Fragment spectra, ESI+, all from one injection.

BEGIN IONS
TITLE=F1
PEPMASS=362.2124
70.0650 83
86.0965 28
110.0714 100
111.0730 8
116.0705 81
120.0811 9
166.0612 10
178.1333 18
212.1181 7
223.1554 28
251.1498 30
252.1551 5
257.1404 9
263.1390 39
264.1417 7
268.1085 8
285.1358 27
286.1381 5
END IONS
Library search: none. Formula: undetermined. Low-mass fragments fit 116.0705 C5H10NO2+, 86.0965 C5H12N+, 70.0650 C4H8N+. Often a marker: 86.0965 (leucine or isoleucine immonium), 70.0650 (proline immonium); isomers are possible. Elutes at 351 s.

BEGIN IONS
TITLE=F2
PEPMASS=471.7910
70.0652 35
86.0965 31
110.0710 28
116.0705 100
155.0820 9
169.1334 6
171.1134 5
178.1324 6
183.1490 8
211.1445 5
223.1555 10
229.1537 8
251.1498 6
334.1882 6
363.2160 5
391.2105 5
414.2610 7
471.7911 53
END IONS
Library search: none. Formula: undetermined. Low-mass fragments fit 169.1334 C9H17N2O+, 116.0705 C5H10NO2+, 110.0710 C5H8N3+, 86.0965 C5H12N+, 70.0652 C4H8N+. Often a marker: 110.0710 (histidine immonium), 86.0965 (leucine or isoleucine immonium), 70.0652 (proline immonium); isomers are possible. Elutes at 351 s.

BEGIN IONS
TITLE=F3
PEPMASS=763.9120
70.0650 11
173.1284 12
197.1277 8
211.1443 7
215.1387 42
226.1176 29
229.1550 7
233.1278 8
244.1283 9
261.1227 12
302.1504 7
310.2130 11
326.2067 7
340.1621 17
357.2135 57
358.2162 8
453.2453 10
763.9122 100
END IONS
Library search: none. Formula: undetermined. Low-mass fragments fit 173.1284 C8H17N2O2+, 70.0650 C4H8N+. Often a marker: 70.0650 (proline immonium); isomers are possible. Elutes at 351 s.

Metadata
Mass spectrometer: impact
Run details: medium: LB; extract: solid-phase extraction; run type: medium control; time: 48 h
Study: Burkholderia trimethoprim LB
Accession: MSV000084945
